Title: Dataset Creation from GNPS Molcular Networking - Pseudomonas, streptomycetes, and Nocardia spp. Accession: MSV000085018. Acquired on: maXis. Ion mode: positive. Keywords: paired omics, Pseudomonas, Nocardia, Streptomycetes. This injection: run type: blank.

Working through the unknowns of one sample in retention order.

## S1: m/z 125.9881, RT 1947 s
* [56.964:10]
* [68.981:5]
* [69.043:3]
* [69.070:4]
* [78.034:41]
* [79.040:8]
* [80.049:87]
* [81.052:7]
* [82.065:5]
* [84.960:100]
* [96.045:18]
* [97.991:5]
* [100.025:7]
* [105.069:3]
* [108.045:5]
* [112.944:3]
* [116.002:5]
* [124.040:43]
Formula: undetermined. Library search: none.

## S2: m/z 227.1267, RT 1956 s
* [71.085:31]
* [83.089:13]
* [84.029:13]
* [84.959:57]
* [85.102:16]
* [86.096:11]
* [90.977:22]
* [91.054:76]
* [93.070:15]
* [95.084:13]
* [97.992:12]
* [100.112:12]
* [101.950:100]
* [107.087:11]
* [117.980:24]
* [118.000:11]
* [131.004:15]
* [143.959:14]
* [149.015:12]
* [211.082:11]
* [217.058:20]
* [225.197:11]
Precursor loses C5H8O4 to 95.084. By mass alone: 93.070 C7H9+, 91.054 C7H7+, 86.096 C5H12N+, 85.102 C6H13+, 71.085 C5H11+. Formula: undetermined. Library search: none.

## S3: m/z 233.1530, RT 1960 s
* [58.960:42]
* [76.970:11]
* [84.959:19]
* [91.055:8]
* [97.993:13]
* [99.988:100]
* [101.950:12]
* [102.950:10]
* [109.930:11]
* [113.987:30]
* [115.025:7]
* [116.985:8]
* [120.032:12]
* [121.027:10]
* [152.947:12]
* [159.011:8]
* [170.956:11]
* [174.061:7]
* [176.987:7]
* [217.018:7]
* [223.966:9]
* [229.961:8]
Tentative composition C15H21O2+. Some main peaks are unassigned, so the spectrum may be mixed.

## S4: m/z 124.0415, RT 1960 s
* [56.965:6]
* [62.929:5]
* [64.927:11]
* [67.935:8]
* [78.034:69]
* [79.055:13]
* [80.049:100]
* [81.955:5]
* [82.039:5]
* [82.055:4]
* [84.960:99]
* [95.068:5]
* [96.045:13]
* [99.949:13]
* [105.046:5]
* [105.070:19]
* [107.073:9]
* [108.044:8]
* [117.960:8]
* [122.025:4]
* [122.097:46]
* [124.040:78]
C6H6NO2+; most likely C6H5NO2 as [M+H]+. No structure assigned.

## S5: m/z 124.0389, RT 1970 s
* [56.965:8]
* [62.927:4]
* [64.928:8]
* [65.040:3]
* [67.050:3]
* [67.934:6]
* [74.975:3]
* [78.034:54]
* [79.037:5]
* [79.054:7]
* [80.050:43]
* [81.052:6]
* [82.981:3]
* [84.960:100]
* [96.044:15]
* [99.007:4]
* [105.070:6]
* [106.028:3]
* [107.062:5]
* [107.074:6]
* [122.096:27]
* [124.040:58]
The ion is C6H6NO2+. A better scan would help confirm this.

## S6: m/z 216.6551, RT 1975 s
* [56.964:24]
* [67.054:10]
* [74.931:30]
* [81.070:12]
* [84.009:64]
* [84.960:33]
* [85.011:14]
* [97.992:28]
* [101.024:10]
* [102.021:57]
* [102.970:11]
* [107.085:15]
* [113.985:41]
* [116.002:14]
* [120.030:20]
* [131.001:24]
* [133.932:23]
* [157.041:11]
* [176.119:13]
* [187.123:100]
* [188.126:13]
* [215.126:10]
Formula: undetermined. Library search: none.

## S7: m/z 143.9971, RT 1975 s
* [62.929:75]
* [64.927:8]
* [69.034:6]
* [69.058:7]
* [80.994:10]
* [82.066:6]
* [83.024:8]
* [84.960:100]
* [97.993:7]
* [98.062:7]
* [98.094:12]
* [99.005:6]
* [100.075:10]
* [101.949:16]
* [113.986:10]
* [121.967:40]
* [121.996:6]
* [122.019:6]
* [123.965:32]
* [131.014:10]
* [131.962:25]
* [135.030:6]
Precursor loses C3H6 to 101.949. By mass alone: 83.024 C3H3N2O+. Formula: undetermined. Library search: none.

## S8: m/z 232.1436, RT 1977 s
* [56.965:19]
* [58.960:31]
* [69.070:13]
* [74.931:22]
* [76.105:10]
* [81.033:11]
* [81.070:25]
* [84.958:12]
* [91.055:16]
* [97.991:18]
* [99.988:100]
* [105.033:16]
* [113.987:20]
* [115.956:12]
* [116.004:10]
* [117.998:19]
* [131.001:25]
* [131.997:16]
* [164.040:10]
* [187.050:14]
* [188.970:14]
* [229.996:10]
By mass alone: 91.055 C7H7+, 81.070 C6H9+, 69.070 C5H9+. Formula: undetermined. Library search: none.

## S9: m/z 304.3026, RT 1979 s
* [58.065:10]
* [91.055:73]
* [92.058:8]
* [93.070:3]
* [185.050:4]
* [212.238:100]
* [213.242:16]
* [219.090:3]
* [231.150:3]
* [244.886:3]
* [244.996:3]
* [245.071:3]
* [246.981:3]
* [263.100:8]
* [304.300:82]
By mass alone: 91.055 C7H7+, 58.065 C3H8N+. Formula: undetermined. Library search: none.

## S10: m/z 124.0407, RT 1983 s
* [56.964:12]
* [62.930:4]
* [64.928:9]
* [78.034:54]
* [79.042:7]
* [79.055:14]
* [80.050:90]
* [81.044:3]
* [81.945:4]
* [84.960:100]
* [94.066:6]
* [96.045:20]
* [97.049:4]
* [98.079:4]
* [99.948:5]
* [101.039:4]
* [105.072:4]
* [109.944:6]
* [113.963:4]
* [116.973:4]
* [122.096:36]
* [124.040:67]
C6H6NO2+; most likely C6H5NO2 as [M+H]+. No structure assigned. Confidence 0.89.
Annotated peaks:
124.040 = C6H6NO2+ precursor
96.045 = C5H6NO+ loss of CO
80.050 = C5H6N+ loss of CO2
78.034 = C5H4N+ loss of CH2O2

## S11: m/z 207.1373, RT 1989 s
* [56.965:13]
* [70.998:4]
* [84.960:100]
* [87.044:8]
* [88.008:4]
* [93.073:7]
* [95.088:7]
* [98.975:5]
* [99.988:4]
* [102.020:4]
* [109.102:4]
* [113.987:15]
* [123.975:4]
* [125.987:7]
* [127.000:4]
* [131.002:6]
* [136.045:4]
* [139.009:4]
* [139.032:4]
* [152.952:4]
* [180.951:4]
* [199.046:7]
Tentative composition C13H19O2+. The call may need more than this one scan. Some main peaks are unassigned, so the spectrum may be mixed.

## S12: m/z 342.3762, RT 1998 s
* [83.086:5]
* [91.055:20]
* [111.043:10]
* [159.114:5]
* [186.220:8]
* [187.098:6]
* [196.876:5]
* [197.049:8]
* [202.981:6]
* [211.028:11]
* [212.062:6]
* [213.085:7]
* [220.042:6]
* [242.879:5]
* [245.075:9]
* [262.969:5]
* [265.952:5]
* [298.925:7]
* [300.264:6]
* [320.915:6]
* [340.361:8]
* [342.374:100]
By mass alone: 91.055 C7H7+, 83.086 C6H11+. Formula: undetermined. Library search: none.

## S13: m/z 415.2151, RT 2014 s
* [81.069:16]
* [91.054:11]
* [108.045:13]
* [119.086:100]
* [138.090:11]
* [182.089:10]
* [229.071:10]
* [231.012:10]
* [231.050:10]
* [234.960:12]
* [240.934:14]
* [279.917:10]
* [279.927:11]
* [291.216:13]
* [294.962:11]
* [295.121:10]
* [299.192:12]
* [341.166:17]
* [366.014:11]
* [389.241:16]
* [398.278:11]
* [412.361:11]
By mass alone: 119.086 C9H11+, 91.054 C7H7+. Formula: undetermined. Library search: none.

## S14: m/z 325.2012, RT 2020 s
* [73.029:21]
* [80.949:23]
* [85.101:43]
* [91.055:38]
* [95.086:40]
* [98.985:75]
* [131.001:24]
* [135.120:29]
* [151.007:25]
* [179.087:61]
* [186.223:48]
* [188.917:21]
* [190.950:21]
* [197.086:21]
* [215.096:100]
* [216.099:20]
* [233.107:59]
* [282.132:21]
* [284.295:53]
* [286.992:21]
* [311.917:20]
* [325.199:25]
By mass alone: 95.086 C7H11+, 91.055 C7H7+, 85.101 C6H13+, 73.029 C3H5O2+. Formula: undetermined. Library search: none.

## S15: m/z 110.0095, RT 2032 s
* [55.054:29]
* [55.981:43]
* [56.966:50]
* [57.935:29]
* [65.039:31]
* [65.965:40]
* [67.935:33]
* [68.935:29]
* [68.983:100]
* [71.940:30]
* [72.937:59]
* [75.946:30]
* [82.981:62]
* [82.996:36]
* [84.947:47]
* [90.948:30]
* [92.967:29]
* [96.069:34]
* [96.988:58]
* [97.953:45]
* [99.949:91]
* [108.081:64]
Formula: undetermined. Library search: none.

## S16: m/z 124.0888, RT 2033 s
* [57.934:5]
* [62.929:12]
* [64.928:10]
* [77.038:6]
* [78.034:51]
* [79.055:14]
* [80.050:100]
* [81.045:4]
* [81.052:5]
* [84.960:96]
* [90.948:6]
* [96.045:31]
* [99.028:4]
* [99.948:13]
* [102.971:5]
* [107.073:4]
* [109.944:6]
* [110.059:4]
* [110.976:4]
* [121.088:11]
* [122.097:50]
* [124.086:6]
By mass alone: 80.050 C5H6N+, 79.055 C6H7+, 78.034 C5H4N+. Formula: undetermined. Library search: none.

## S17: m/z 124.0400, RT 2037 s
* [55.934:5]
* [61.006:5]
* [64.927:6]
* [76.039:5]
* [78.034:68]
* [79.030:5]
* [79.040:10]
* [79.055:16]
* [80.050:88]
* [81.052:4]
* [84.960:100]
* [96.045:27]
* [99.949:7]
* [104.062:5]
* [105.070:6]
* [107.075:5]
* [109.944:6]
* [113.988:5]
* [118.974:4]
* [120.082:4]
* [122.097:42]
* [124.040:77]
C6H6NO2+; most likely C6H5NO2 as [M+H]+. No structure assigned. Confidence 0.89.
Annotated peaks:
124.040 = C6H6NO2+ precursor
96.045 = C5H6NO+ loss of CO
80.050 = C5H6N+ loss of CO2
78.034 = C5H4N+ loss of CH2O2

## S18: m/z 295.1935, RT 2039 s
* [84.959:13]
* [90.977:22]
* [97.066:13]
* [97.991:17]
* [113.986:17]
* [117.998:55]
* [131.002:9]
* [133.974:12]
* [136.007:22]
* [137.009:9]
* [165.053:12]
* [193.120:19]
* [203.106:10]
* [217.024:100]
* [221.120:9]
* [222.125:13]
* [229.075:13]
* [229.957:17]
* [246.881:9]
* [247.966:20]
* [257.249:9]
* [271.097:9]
Formula: undetermined. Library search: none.

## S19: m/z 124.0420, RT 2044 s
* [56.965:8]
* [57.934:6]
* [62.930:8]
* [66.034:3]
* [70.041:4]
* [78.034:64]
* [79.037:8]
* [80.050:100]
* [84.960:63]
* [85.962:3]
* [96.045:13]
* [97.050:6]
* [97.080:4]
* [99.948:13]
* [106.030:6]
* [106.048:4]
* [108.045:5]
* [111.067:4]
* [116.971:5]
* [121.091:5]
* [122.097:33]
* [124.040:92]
C6H6NO2+; most likely C6H5NO2 as [M+H]+. No structure assigned. Confidence 0.87.
Candidates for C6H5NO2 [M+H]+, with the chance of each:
nicotinic acid, O=C(O)c1cccnc1 (26%)
Isonicotinic acid, O=C(O)c1ccncc1 (4%)
not listed (70%)
Annotated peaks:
124.040 = C6H6NO2+ precursor
106.030 = C6H4NO+ loss of H2O
96.045 = C5H6NO+ loss of CO
80.050 = C5H6N+ loss of CO2
78.034 = C5H4N+ loss of CH2O2

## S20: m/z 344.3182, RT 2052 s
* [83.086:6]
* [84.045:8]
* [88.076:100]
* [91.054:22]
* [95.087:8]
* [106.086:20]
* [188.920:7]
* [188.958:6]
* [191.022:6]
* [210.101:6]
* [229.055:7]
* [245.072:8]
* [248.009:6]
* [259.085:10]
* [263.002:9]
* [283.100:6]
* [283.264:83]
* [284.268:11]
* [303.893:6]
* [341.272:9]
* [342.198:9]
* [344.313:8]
By mass alone: 106.086 C4H12NO2+, 91.054 C7H7+, 88.076 C4H10NO+, 84.045 C4H6NO+, 83.086 C6H11+. Formula: undetermined. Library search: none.

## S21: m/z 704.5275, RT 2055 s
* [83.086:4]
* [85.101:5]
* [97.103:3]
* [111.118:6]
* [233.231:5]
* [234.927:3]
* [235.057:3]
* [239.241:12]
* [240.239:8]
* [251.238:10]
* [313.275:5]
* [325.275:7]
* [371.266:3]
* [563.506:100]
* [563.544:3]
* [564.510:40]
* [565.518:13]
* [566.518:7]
By mass alone: 111.118 C8H15+, 85.101 C6H13+. Formula candidates: C38H74NO10+ (score 0.23, explains 70%). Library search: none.

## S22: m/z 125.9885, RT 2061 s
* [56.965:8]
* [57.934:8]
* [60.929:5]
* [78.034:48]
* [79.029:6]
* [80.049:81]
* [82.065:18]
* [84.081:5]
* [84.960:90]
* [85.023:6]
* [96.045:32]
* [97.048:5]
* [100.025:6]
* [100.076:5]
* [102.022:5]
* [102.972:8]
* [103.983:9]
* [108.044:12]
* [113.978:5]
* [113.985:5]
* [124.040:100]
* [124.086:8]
Formula: undetermined. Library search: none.
